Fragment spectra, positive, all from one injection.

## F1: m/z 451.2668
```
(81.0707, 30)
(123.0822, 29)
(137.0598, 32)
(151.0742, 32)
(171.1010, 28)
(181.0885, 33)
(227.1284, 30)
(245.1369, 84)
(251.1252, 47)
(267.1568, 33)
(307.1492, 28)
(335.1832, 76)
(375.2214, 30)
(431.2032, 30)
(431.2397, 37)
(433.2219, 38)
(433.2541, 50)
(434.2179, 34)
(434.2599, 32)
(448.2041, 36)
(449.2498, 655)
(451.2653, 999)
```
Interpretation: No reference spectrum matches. Ranked ion formulas (unconfirmed): C20H39N2O9+, score 0.14. RT = 291 s

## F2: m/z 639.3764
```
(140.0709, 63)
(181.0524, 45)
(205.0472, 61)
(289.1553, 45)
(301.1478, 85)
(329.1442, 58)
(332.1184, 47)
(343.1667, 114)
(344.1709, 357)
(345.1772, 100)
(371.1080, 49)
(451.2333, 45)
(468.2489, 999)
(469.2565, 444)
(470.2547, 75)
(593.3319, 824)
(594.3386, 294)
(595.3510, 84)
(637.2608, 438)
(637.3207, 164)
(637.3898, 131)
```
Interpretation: Ion C35H51N4O7+, likely [M+H]+ of C35H50N4O7; structure open. Confidence 0.89. RT = 291 s

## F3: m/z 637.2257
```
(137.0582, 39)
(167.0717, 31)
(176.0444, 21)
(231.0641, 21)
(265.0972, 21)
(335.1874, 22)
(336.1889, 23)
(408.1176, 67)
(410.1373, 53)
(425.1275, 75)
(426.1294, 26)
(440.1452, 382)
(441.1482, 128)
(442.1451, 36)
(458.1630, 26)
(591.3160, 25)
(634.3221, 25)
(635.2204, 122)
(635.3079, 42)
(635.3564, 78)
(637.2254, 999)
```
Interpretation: Best ion formula, uncertain: C32H38NaO12+. A better scan would help confirm this. Confidence 0.83. RT = 294 s.
Candidates for C32H38O12 [M+Na]+, with the chance of each: buddlenol C, COc1cc(C(O)C(CO)Oc2c(OC)cc(C3OCC4C(c5cc(OC)c(O)c(OC)c5)OCC34)cc2OC)ccc1O 11% | COc1ccc(C(O)C(CO)Oc2c(OC)cc(C3OCC4C(c5cc(OC)c(O)c(OC)c5)OCC34)cc2OC)cc1O 7% | COc1cc(C2OCC3C(c4cc(OC)c(OC(CO)C(O)c5cc(OC)c(O)c(OC)c5)c(OC)c4)OCC23)ccc1O 4% | COc1cc(C2OCC3C(c4cc(OC)c(OC(CO)C(O)c5cccc(O)c5OC)c(OC)c4)OCC23)cc(OC)c1O 4% | COc1cc(C(O)C(CO)Oc2c(OC)cc(C3OC(c4cc(OC)c(O)c(OC)c4)C4COCC34)cc2OC)ccc1O 3% | none of these 71%

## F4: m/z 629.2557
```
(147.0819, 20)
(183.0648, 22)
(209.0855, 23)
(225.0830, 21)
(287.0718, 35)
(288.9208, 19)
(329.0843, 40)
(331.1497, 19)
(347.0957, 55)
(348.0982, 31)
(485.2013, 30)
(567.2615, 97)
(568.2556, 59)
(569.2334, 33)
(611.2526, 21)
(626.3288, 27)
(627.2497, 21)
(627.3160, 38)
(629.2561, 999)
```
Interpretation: Fragment formulas: 569.2334 C29H38NaO10+, 183.0648 C9H11O4+. Best ion formula, uncertain: C31H42NaO12+. Confidence 0.61. RT = 296 s

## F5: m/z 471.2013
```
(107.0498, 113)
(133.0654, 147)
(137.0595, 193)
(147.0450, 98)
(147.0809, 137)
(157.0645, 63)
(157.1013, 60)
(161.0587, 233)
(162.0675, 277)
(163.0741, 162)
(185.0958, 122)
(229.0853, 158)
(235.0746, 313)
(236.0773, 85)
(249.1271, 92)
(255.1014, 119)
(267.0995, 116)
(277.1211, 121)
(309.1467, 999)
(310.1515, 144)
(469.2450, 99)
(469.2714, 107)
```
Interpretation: Fragment formulas: 309.1467 C20H21O3+, 235.0746 C16H11O2+, 229.0853 C14H13O3+, 163.0741 C10H11O2+, 161.0587 C10H9O2+, 137.0595 C8H9O2+. Best ion formula, uncertain: C26H31O8+. Confidence 0.54. RT = 300 s

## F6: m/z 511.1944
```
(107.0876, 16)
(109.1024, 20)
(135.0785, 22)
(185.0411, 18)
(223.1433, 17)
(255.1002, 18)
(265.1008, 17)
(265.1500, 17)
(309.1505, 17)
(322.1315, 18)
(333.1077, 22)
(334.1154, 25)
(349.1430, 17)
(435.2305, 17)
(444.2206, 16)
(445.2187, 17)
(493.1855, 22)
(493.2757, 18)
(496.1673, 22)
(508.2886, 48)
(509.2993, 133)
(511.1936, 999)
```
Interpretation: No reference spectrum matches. No confident formula. Losses from the precursor: H2O to 493.1855, C6H10O5 to 349.1430. Small ions: 109.1024 C8H13+. RT = 300 s

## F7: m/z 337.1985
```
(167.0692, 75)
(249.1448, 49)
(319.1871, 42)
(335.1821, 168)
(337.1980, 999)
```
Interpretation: Ion C17H30NaO5+, likely [M+Na]+ of C17H30O5; structure open. RT = 304 s

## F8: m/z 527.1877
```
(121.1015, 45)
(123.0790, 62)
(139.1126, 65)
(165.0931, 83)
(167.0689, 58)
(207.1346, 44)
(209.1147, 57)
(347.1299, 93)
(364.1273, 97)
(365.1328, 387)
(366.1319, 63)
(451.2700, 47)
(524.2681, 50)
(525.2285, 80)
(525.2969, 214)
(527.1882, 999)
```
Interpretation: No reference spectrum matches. No confident formula. Losses from the precursor: C6H10O5 to 365.1328. Small ions: 139.1126 C9H15O+, 121.1015 C9H13+. RT = 307 s

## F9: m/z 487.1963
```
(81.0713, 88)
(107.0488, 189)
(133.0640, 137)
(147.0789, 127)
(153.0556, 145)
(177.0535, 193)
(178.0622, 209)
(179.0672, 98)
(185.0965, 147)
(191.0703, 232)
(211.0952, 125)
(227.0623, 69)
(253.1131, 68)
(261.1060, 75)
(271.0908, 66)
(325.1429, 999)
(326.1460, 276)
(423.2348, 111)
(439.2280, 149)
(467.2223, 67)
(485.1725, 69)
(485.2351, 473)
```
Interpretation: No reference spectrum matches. No confident formula. Losses from the precursor: C6H10O5 to 325.1429. RT = 308 s

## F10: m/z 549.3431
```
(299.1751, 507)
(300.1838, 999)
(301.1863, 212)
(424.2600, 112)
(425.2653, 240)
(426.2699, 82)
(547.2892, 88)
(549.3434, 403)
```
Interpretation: Ion C32H45N4O4+, likely [M+H]+ of C32H44N4O4; structure open. Class: Tetrapyrroles and derivatives. A better scan would help confirm this. Confidence 0.89. RT = 309 s

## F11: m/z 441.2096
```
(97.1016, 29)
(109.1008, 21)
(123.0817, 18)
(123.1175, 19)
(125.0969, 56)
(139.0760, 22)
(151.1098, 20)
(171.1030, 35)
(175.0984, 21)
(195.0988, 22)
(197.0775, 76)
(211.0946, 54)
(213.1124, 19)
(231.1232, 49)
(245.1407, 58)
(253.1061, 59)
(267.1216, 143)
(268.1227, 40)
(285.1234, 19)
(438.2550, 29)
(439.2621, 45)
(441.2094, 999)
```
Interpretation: Main product ions: 197.0775 C8H14NaO4+, 125.0969 C8H13O+. Best ion formula, uncertain: C20H34NaO9+. RT = 309 s

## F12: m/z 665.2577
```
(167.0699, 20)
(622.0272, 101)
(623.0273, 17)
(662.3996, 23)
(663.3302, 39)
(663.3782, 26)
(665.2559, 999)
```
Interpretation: Ion formula C34H42NaO12+; adduct and structure open. This ion alone may not settle the call. RT = 310 s

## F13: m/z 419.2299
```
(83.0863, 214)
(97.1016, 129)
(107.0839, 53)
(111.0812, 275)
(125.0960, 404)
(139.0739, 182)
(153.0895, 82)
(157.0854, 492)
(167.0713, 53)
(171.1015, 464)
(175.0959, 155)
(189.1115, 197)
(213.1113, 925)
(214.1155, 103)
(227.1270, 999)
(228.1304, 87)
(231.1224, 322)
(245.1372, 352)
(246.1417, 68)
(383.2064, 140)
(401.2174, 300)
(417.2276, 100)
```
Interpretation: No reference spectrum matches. Ranked ion formulas (unconfirmed): C21H31N4O5+, score 0.21. Losses from the precursor: H2O to 401.2174, 2 H2O to 383.2064. Small ions: 111.0812 C7H11O+, 97.1016 C7H13+, 83.0863 C6H11+. RT = 312 s

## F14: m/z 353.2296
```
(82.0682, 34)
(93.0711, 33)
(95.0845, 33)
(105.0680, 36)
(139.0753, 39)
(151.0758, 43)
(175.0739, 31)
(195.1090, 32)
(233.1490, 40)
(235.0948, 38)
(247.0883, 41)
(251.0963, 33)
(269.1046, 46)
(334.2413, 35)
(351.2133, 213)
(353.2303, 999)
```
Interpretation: Ion formula C18H34NaO5+; adduct and structure open. A better scan would help confirm this. RT = 317 s

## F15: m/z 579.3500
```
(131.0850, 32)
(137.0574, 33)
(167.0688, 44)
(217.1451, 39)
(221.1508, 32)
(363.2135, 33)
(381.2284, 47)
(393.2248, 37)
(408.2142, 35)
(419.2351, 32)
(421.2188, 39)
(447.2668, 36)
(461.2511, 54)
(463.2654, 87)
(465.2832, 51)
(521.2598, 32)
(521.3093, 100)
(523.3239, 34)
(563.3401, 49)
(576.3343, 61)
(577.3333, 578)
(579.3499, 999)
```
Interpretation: Fragment formulas: 463.2654 C24H40NaO7+, 461.2511 C24H38NaO7+, 421.2188 C21H34NaO7+, 381.2284 C21H33O6+, 217.1451 C11H21O4+, 167.0688 C7H12NaO3+. Best ion formula, uncertain: C30H52NaO9+. RT = 321 s

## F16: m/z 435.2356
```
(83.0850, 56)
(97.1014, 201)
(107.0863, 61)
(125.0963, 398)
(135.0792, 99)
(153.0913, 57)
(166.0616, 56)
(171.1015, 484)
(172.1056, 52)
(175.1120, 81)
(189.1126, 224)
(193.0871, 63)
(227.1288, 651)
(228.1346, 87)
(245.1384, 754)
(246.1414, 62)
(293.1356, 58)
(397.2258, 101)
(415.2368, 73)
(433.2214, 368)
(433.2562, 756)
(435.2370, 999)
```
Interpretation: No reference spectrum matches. No confident formula. Small ions: 107.0863 C8H11+, 97.1014 C7H13+, 83.0850 C6H11+. RT = 321 s

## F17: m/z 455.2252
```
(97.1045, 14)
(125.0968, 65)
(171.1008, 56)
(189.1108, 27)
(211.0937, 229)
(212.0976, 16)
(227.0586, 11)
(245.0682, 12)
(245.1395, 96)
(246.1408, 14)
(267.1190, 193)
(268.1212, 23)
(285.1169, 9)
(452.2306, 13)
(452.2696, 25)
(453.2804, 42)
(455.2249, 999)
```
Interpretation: Main product ions: 267.1190 C12H20NaO5+, 211.0937 C9H16NaO4+. Best ion formula, uncertain: C21H36NaO9+. RT = 323 s

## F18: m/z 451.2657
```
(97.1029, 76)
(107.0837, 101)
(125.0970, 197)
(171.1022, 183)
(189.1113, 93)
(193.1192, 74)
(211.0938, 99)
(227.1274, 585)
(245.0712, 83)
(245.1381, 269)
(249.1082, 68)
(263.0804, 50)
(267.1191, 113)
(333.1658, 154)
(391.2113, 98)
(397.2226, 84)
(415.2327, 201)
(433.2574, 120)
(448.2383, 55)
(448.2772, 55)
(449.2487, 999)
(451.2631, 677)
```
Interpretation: Assigned ions: 433.2574 C23H38NaO6+, 333.1658 C17H26NaO5+, 245.1381 C12H21O5+, 227.1274 C12H19O4+, 171.1022 C9H15O3+, 125.0970 C8H13O+. Best ion formula, uncertain: C23H40NaO7+. Confidence 0.81. RT = 326 s

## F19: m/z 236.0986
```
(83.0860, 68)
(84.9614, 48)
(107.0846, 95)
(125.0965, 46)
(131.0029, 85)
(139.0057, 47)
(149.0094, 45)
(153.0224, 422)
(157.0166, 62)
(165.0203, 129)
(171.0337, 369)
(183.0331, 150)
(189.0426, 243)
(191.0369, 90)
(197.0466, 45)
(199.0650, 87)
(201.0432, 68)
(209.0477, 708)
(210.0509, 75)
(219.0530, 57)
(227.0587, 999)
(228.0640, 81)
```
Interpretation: Likely calcium adduct ion: CaC8H22NO2S+. Confidence 0.66. RT = 327 s

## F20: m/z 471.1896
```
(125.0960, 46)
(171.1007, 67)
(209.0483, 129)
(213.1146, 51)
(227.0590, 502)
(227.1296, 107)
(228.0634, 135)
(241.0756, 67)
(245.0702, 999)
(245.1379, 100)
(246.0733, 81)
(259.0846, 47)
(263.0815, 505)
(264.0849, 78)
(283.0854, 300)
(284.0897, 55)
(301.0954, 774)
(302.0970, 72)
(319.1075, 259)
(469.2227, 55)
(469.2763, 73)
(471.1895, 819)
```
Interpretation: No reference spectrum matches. Ranked ion formulas (unconfirmed): C21H32N2O8P+, score 0.18; C26H28N2NaO5+, score 0.08. RT = 327 s

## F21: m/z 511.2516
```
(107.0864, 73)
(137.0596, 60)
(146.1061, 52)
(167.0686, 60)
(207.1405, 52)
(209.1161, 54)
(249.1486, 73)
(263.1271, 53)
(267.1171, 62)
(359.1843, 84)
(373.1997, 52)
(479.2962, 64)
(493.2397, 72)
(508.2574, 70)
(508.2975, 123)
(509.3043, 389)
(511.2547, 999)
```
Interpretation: Best ion formula, uncertain: C24H40NaO10+. A better scan would help confirm this. RT = 334 s

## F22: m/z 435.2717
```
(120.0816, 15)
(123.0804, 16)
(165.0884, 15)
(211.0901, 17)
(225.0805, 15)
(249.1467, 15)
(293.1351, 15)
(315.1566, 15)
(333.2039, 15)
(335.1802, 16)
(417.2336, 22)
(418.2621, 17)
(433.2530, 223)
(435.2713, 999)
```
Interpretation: Best ion formula, uncertain: C23H40NaO6+. A better scan would help confirm this. RT = 339 s

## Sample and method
Organism: Homo sapiens
Instrument: maXis
Preparation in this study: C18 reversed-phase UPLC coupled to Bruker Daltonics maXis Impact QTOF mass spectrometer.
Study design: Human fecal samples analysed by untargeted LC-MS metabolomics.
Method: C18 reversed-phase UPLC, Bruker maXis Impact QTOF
Material: feces
Data set: ONR - Human- QTOF
Keywords: human, fecal
